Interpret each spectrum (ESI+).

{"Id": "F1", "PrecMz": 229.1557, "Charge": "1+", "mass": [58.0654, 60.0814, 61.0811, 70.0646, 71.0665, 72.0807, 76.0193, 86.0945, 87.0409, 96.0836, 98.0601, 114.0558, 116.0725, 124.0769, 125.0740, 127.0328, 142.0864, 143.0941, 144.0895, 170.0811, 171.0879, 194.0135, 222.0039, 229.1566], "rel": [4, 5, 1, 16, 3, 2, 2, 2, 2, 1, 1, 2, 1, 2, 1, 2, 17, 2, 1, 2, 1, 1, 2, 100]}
[M]+ of C11H21N2O3; best candidate, uncertain: Tmap, CC(C(=O)N1CCCC1C(=O)[O-])[N+](C)(C)C. Class: Carboxylic acids and derivatives. Estimated probability 0.67. It comes off at 185 s.
Fragment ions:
229.1566 C11H21N2O3+ (precursor)
170.0811 C8H12NO3+ loss of C3H9N
142.0864 C7H12NO2+ loss of C4H9NO
114.0558 C5H8NO2+
98.0601 C5H8NO+
72.0807 C4H10N+
70.0646 C4H8N+
60.0814 C3H10N+
58.0654 C3H8N+
Structure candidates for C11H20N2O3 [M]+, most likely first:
Tmap, CC(C(=O)N1CCCC1C(=O)[O-])[N+](C)(C)C (67%)
something else (33%)

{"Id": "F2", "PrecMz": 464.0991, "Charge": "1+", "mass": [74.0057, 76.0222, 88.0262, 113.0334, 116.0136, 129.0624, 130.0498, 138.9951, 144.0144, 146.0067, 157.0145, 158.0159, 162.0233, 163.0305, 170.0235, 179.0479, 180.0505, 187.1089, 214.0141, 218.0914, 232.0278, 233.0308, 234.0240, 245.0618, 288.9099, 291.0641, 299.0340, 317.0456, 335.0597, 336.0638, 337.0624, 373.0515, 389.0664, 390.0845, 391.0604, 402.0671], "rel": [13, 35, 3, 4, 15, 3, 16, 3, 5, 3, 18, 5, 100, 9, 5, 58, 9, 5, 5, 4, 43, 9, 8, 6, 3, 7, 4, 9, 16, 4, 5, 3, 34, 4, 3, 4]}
Neutral losses: C2H5NO2 to 389.0664. Fragments with one fitting formula: 130.0498 C5H8NO3+. No confident formula. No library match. It comes off at 209 s.

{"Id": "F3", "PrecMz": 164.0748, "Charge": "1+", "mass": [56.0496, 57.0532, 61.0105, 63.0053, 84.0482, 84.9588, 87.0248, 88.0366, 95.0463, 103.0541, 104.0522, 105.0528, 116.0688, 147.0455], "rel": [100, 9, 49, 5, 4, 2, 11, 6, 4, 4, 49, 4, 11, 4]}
Neutral losses: C2H4O2 to 104.0522. Formula candidates: C6H14NO2S+ 0.55. If right, neutral C6H13NO2S, [M+H]+. If C6H14NO2S+: fragment formulas: 104.0522 C4H10NS+, 61.0105 C2H5S+, 56.0496 C3H6N+. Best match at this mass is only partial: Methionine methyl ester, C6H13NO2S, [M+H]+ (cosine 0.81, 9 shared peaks). It comes off at 313 s.

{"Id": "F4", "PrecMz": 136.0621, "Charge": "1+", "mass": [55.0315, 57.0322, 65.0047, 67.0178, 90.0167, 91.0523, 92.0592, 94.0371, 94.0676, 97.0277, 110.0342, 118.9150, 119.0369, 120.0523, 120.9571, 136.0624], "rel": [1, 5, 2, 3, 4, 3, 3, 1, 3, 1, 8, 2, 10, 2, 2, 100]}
Composition C5H6N5+; not identified further. It comes off at 185 s.

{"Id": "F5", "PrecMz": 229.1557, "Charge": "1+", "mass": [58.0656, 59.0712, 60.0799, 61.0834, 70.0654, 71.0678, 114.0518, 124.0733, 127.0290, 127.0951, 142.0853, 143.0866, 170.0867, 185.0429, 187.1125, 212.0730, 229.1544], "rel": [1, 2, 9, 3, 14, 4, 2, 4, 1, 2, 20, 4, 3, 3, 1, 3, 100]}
Ion formula probably C11H21N2O3+. This spectrum alone may not be enough to confirm it. Estimated probability 0.84. It comes off at 154 s.
Fragment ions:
229.1544 C11H21N2O3+ (precursor)
142.0853 C7H12NO2+ loss of C4H9NO
70.0654 C4H8N+
60.0799 C3H10N+
Structure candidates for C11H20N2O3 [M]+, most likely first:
Tmap, CC(C(=O)N1CCCC1C(=O)[O-])[N+](C)(C)C (49%)
something else (51%)

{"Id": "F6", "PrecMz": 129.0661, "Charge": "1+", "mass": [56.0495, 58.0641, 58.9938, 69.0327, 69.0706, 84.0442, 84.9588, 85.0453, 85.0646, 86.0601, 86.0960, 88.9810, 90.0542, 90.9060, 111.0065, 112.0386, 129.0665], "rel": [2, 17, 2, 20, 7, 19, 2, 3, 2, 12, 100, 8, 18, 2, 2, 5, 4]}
Composition C5H9N2O2+; not identified further. This scan alone may not settle the call. Some main peaks are unassigned, so the spectrum may be mixed. It comes off at 200 s.

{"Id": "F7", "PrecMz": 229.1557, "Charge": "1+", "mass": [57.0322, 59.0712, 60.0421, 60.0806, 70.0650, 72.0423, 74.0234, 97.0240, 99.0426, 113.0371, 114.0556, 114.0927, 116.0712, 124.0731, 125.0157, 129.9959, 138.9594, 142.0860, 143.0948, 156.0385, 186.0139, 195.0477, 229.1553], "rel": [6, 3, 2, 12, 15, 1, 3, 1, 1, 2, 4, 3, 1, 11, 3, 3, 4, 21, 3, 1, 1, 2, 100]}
Composition C11H21N2O3+; not identified further. This scan alone may not settle the call. Estimated probability 0.96. It comes off at 222 s.
Fragment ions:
229.1553 C11H21N2O3+ (precursor)
142.0860 C7H12NO2+ loss of C4H9NO
116.0712 C5H10NO2+
114.0556 C5H8NO2+
74.0234 C2H4NO2+
70.0650 C4H8N+
60.0806 C3H10N+
Structure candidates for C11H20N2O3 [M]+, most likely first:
Tmap, CC(C(=O)N1CCCC1C(=O)[O-])[N+](C)(C)C (30%)
something else (70%)

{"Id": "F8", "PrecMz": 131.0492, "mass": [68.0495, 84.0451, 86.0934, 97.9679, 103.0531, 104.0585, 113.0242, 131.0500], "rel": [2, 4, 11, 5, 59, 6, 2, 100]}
Composition C9H7O+; not identified further. This scan alone may not settle the call. It comes off at 337 s.

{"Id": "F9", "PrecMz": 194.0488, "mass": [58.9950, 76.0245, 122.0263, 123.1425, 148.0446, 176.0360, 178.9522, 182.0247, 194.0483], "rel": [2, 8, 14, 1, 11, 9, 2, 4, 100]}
Ion formula probably C6H12NO4S+. It comes off at 246 s.

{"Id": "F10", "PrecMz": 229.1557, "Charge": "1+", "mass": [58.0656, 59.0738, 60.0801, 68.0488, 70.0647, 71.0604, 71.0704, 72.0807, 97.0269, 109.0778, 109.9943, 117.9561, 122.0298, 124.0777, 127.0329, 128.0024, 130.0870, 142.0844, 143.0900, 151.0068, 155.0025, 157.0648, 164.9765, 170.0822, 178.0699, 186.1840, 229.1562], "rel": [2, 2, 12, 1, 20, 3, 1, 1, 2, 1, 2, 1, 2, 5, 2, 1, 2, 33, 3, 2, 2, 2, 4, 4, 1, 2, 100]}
Composition C11H21N2O3+; not identified further. This scan alone may not settle the call. It comes off at 253 s.

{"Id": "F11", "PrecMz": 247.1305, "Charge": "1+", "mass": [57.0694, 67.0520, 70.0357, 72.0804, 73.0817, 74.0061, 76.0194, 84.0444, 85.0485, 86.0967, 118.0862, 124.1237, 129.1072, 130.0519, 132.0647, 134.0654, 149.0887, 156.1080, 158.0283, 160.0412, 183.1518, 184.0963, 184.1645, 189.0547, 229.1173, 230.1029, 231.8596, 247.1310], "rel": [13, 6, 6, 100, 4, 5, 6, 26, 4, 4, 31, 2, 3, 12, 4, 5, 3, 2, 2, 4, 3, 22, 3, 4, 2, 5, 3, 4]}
[M+H]+ of C10H18N2O5; best candidate, uncertain: gamma-glutamylvaline, CC(C)C(NC(=O)CCC(N)C(=O)O)C(=O)O. Class: Carboxylic acids and derivatives. Estimated probability 0.67. It comes off at 335 s.
Fragment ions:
247.1310 C10H19N2O5+ (precursor)
230.1029 C10H16NO5+ loss of NH3
184.0963 C9H14NO3+ loss of CH5NO2
130.0519 C8H6N2+•
118.0862 C5H12NO2+
84.0444 C4H6NO+
72.0804 C4H10N+
57.0694 C4H9+
Structure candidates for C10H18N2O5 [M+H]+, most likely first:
gamma-glutamylvaline, CC(C)C(NC(=O)CCC(N)C(=O)O)C(=O)O (67%)
2-amino-5-[[(1S)-1-carboxybutyl]amino]-5-oxopentanoic acid, CCCC(NC(=O)CCC(N)C(=O)O)C(=O)O (4%)
something else (29%)

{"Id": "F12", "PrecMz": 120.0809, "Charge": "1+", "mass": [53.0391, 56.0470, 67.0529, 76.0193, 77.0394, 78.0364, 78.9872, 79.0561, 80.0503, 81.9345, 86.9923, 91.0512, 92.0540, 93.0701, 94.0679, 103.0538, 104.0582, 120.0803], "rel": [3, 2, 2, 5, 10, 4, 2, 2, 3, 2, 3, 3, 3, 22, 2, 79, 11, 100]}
Ion formula probably C8H10N+. May be an in-source fragment. Estimated probability 0.82. It comes off at 334 s.
Fragment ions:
120.0803 C8H10N+ (precursor)
103.0538 C8H7+ loss of NH3
93.0701 C7H9+ loss of HCN
80.0503 C5H6N+ loss of C3H4
77.0394 C6H5+ loss of C2H5N

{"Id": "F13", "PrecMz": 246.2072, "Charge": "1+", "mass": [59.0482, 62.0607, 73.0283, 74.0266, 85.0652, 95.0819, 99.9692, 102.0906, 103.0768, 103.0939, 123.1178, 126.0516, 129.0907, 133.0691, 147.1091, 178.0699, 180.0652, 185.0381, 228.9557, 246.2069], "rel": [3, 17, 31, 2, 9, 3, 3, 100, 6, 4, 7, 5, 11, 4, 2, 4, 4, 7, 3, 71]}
Likely CC1(C)CC(OCCO)CC(C)(C)N1CCO (C13H27NO3, [M+H]+). Estimated probability 0.71. It comes off at 314 s.
Fragment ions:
246.2069 C13H28NO3+ (precursor)
129.0907 C7H13O2+
123.1178 C9H15+
102.0906 C5H12NO+
85.0652 C5H9O+
73.0283 C3H5O2+
62.0607 C2H8NO+
Structure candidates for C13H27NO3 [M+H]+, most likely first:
CC1(C)CC(OCCO)CC(C)(C)N1CCO (71%)
1,3-bis(2-hydroxyethyl)-2,2,6,6-tetramethylpiperidin-4-ol, CC1(C)CC(O)C(CCO)C(C)(C)N1CCO (3%)
something else (26%)

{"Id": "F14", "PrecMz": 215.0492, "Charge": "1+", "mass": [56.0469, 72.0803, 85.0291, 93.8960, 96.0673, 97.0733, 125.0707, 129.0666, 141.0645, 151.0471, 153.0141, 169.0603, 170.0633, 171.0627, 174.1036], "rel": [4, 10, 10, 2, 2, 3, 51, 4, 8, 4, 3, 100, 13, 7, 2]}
Ion formula probably C8H11N2O3S+. Estimated probability 0.80. It comes off at 301 s.
Fragment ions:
169.0603 C7H9N2O3+ loss of CH2S
129.0666 C5H9N2O2+ loss of C3H2OS
125.0707 C6H9N2O+ loss of C2H2O2S
85.0291 C4H5O2+

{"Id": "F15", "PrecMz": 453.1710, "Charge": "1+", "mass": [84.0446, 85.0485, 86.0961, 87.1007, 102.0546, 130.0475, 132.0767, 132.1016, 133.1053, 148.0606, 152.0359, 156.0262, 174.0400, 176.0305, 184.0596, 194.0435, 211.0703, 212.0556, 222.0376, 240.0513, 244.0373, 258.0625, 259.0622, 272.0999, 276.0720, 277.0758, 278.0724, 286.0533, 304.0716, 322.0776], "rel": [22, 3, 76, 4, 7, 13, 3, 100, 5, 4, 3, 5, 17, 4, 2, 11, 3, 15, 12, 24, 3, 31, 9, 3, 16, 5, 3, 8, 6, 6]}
Ion formula probably C17H29N2O12+. Class: Carboxylic acids and derivatives. Estimated probability 0.70. It comes off at 152 s.
Fragment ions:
322.0776 C11H16NO10+
276.0720 C10H14NO8+
258.0625 C10H12NO7+
240.0513 C10H10NO6+
212.0556 C9H10NO5+
194.0435 C9H8NO4+
174.0400 C6H8NO5+
148.0606 C5H10NO4+
132.1016 C6H14NO2+
102.0546 C4H8NO2+
86.0961 C5H12N+
84.0446 C4H6NO+

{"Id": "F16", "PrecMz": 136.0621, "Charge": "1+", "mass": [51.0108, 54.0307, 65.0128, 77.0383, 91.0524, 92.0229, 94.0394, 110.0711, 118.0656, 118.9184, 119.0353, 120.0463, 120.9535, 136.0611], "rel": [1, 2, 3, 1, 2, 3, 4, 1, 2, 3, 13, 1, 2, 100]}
Composition C5H6N5+; not identified further. This scan alone may not settle the call. Estimated probability 0.94. It comes off at 229 s.
Fragment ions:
136.0611 C5H6N5+ (precursor)
119.0353 C5H3N4+ loss of NH3
94.0394 C4H4N3+ loss of CH2N2
65.0128 C3HN2+ loss of C2H5N3

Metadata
Organism or sample type: Homo sapiens
MS platform: 6545 Q-TOF LC/MS
Material: lung cancer cell lysate
Strain: A549
Data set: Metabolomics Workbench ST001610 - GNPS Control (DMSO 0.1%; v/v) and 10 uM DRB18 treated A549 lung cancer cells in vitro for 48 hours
